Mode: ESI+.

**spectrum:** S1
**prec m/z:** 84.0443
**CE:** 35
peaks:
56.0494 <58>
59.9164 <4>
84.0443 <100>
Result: Ion C4H6NO+, likely [M+H]+ of C4H5NO; structure open. A better scan would help confirm this. Retention 8.2 min.
Fragment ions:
- 56.0494 C3H6N+ loss of CO
- 84.0443 C4H6NO+ precursor

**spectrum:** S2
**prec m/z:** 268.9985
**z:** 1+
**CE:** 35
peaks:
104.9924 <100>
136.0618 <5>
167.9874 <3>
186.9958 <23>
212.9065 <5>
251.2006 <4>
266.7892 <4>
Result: Likely salt cluster ion: C6H9O6Na4+. The spectrum may be mixed. Retention 8.3 min.

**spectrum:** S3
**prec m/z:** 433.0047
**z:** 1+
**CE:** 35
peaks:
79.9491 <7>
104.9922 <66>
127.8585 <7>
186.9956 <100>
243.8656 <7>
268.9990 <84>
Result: Likely salt cluster ion: C10H15O10Na6+. Retention 8.3 min.

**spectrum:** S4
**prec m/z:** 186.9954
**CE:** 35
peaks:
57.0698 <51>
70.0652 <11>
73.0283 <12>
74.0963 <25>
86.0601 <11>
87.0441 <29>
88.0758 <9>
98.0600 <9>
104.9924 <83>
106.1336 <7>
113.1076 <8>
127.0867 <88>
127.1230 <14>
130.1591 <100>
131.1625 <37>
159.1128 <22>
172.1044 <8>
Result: No confident formula. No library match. The spectrum may be mixed. Retention 8.4 min.

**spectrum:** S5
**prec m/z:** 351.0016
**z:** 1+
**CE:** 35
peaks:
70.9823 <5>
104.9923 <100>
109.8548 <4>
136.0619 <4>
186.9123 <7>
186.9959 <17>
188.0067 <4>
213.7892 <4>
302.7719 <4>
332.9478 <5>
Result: Likely salt cluster ion: C8H12O8Na5+. Retention 8.5 min.

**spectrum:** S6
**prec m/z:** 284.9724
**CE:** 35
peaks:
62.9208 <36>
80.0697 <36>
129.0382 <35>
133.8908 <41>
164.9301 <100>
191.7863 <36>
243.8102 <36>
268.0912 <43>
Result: Reads as inorganic or metal-containing ion. Retention 8.5 min.

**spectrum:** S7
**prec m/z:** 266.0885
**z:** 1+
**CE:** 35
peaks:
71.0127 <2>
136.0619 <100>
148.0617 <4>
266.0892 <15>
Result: Tentatively Adenosine dialdehyde, Nc1ncnc2c1ncn2C(C=O)OC(C=O)CO (C10H11N5O4, [M+H]+). Likely class: Imidazopyrimidines. Retention 8.6 min.
Candidates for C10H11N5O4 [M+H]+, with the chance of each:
- 0.54 Adenosine dialdehyde, Nc1ncnc2c1ncn2C(C=O)OC(C=O)CO
- 0.10 5'-dehydroadenosine, Nc1ncnc2c1ncn2C1OC(C=O)C(O)C1O
- 0.36 not listed
Fragment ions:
- 136.0619 C5H6N5+ loss of C5H6O4
- 266.0892 C10H12N5O4+ precursor

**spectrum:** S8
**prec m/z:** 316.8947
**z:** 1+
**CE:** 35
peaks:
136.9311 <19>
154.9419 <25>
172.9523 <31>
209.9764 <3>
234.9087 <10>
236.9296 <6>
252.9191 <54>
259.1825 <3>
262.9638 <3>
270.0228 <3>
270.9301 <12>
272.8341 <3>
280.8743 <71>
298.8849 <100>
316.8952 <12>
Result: Reads as inorganic or metal-containing ion. Retention 8.8 min.

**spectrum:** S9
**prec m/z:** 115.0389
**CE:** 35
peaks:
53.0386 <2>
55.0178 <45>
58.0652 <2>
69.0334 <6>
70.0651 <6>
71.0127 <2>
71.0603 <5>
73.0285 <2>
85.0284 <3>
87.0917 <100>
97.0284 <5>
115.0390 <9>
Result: Composition C5H7O3+; not identified further. Possibly formed in the source. Some main peaks are unassigned, so the spectrum may be mixed. Retention 9.1 min.

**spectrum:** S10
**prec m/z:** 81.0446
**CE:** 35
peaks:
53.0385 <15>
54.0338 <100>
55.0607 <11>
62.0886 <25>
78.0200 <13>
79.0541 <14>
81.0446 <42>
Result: Ion C4H5N2+, likely [M+H]+ of C4H4N2; structure open. Retention 9.6 min.
Candidates, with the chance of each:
- 0.44 Pyrazine, c1cnccn1 as [M+H]+
- 0.21 Pyrimidine, c1cncnc1 as [M+H]+
- 0.09 Pyridazine, c1ccnnc1 as [M+H]+
- 0.03 1H-imidazol-5-ylmethanol, OCc1cnc[nH]1 as [M+H-H2O]+
- 0.23 not listed
Fragment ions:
- 54.0338 C3H4N+ loss of HCN
- 81.0446 C4H5N2+ precursor

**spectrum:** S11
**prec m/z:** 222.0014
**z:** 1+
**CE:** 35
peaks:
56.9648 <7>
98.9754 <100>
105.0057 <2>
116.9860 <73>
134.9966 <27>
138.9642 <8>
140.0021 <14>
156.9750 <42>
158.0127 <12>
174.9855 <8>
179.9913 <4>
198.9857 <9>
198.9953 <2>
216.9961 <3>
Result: Reads as inorganic or metal-containing ion. Retention 9.7 min.

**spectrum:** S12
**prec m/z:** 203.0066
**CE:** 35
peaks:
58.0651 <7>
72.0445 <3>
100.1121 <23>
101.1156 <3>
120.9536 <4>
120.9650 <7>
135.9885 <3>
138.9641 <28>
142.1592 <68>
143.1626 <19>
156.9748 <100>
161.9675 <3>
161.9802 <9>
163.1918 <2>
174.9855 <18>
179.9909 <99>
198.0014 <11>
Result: No confident formula. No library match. Retention 9.7 min.

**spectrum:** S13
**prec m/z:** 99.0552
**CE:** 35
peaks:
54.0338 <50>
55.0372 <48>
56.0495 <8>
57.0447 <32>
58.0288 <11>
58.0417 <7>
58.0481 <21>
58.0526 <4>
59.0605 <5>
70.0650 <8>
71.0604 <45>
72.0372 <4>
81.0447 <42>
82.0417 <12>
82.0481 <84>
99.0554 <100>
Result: Composition C4H7N2O+; not identified further. Possibly formed in the source. The spectrum may be mixed. Retention 10.0 min.
Fragment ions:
- 54.0338 C3H4N+ loss of CH3NO
- 56.0495 C3H6N+ loss of HNCO
- 57.0447 C2H5N2+ loss of C2H2O
- 58.0288 C2H4NO+ loss of C2H3N
- 71.0604 C3H7N2+ loss of CO
- 81.0447 C4H5N2+ loss of H2O
- 99.0554 C4H7N2O+ precursor

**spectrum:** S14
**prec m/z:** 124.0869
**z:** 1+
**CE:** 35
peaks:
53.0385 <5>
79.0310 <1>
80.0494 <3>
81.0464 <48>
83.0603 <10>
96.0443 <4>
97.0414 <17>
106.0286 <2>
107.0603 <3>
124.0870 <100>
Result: Ion C6H10N3+, likely [M+H]+ of C6H9N3; structure open. Retention 10.0 min.

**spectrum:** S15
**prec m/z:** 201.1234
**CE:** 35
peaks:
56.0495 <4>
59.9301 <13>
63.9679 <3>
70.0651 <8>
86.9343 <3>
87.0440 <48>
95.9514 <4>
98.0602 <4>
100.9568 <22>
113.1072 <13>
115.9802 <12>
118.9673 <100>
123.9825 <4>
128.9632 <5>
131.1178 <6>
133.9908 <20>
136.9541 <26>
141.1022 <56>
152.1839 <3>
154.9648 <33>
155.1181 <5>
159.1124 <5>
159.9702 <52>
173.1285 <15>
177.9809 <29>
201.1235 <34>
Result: Ion formula probably C9H17N2O3+. Some main peaks are unassigned, so the spectrum may be mixed. The spectrum may be mixed. Retention 10.2 min.

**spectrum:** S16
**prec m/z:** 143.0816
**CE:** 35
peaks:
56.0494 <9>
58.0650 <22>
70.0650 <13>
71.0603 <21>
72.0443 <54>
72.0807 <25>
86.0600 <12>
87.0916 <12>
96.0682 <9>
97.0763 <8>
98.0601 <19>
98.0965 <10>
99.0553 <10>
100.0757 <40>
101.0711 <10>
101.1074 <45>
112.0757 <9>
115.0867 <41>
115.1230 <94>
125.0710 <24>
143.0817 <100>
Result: Composition C6H11N2O2+; not identified further. The spectrum may be mixed. Retention 10.4 min.
Fragment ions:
- 56.0494 C3H6N+ loss of C3H5NO2
- 58.0650 C3H8N+ loss of C3H3NO2
- 70.0650 C4H8N+ loss of C2H3NO2
- 71.0603 C3H7N2+ loss of C3H4O2
- 72.0443 C3H6NO+ loss of C3H5NO
- 72.0807 C4H10N+ loss of C2HNO2
- 86.0600 C4H8NO+ loss of C2H3NO
- 87.0916 C4H11N2+ loss of C2O2
- 97.0763 C5H9N2+ loss of CH2O2
- 98.0601 C5H8NO+ loss of CH3NO
- 99.0553 C4H7N2O+ loss of C2H4O
- 100.0757 C5H10NO+ loss of HNCO
- 101.0711 C4H9N2O+ loss of C2H2O
- 115.0867 C5H11N2O+ loss of CO
- 125.0710 C6H9N2O+ loss of H2O
- 143.0817 C6H11N2O2+ precursor

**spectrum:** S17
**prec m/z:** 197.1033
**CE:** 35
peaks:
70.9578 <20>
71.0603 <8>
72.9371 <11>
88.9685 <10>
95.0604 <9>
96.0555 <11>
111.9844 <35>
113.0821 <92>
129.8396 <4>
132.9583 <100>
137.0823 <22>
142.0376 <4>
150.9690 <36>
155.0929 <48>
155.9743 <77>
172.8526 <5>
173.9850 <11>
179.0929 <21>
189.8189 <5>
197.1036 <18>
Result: Composition C8H13N4O2+; not identified further. This ion alone may not settle the call. Some main peaks are unassigned, so the spectrum may be mixed. The spectrum may be mixed. Retention 10.5 min.

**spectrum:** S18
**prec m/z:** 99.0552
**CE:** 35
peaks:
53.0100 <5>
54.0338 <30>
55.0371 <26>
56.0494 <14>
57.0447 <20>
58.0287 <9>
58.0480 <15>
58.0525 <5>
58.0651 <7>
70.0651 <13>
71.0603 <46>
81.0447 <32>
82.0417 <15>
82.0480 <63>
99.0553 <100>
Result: Ion C4H7N2O+, likely [M+H]+ of C4H6N2O; structure open. The spectrum may be mixed. Retention 10.6 min.
Fragment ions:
- 54.0338 C3H4N+ loss of CH3NO
- 56.0494 C3H6N+ loss of HNCO
- 57.0447 C2H5N2+ loss of C2H2O
- 58.0287 C2H4NO+ loss of C2H3N
- 71.0603 C3H7N2+ loss of CO
- 81.0447 C4H5N2+ loss of H2O
- 99.0553 C4H7N2O+ precursor

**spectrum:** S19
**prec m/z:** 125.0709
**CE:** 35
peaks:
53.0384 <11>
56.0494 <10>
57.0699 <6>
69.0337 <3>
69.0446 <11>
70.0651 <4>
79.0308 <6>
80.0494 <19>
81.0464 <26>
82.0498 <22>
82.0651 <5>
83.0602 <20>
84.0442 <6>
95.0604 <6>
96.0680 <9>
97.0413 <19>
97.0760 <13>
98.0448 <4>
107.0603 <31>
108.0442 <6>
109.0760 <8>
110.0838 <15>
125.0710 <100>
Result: Ion C6H9N2O+, likely [M+H]+ of C6H8N2O; structure open. The spectrum may be mixed. Retention 10.6 min.
Fragment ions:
- 53.0384 C4H5+ loss of C2H4N2O
- 56.0494 C3H6N+ loss of C3H3NO
- 57.0699 C4H9+ loss of C2N2O
- 69.0337 C4H5O+ loss of C2H4N2
- 69.0446 C3H5N2+ loss of C3H4O
- 70.0651 C4H8N+ loss of C2HNO
- 80.0494 C5H6N+ loss of CH3NO
- 82.0651 C5H8N+ loss of HNCO
- 83.0602 C4H7N2+ loss of C2H2O
- 84.0442 C4H6NO+ loss of C2H3N
- 95.0604 C5H7N2+ loss of CH2O
- 97.0760 C5H9N2+ loss of CO
- 107.0603 C6H7N2+ loss of H2O
- 108.0442 C6H6NO+ loss of NH3
- 125.0710 C6H9N2O+ precursor

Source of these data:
Sample origin: Homo sapiens
MS platform: Thermo Orbitrap Fusion Lumos Tribrid
Study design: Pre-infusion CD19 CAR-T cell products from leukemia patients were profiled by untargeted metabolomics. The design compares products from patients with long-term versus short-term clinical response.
Material: pre-infusion CD19 CAR-T cells
Clinical group: leukemia
Method: HILIC positive mode
Run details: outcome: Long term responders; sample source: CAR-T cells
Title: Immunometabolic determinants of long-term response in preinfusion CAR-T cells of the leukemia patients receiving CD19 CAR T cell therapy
